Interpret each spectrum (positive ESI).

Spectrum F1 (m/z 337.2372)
55.0549 [21] C4H7+
64.9782 [25]
67.0549 [31] C5H7+
69.0706 [26] C5H9+
81.0705 [52] C6H9+
93.0705 [26] C7H9+
95.0496 [47] C6H7O+
95.0861 [39] C7H11+
105.0701 [21] C8H9+
107.0860 [33] C8H11+
109.0649 [26] C7H9O+
109.1016 [37] C8H13+
111.0807 [52] C7H11O+
121.1015 [26] C9H13+
123.1171 [32] C9H15+
135.0807 [21] C9H11O+
137.0959 [22] C9H13O+
215.9124 [27]
215.9391 [29]
319.1533 [32]
319.2269 [60] C20H31O3+ loss of H2O
337.2377 [100] precursor
Annotation: Likely formula C20H32O4 ([M+H]+, ion C20H33O4+). The spectrum may be mixed. It comes off at 357 s. Collision energy 40.

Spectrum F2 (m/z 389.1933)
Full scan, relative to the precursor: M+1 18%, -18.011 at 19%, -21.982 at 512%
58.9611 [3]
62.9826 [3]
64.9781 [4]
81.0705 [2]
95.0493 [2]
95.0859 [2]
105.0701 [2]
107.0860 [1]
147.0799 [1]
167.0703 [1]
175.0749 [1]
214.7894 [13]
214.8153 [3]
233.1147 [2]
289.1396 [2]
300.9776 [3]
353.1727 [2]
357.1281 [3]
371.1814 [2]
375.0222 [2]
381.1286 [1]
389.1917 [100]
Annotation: Losses from the precursor: 2 H2O to 353.1727. Fragments with one fitting formula: 107.0860 C8H11+, 105.0701 C8H9+, 95.0859 C7H11+, 95.0493 C6H7O+, 81.0705 C6H9+. Formula: undetermined. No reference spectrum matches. It comes off at 357 s. Collision energy 40.

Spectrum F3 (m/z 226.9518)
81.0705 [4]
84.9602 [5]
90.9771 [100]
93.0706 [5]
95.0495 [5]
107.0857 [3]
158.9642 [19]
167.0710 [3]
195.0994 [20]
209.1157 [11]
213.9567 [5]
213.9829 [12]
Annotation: Likely salt cluster ion: C3H3O6Na4+. A better scan would help confirm this. The spectrum may be mixed. It comes off at 357 s. Collision energy 40.

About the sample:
Source: Triticum aestivum
Acquired on: Thermo Q Exactive HF-X Orbitrap
Run details: material: grain; strain: Zhengmai 7698; method: positive polarity, C18; extract: 80% methanol; sample source: wheat grains; chromatography: Reversed phase; Thermo Hypersil GOLD C18 (100 x 2.1mm, 1.9um)
Project: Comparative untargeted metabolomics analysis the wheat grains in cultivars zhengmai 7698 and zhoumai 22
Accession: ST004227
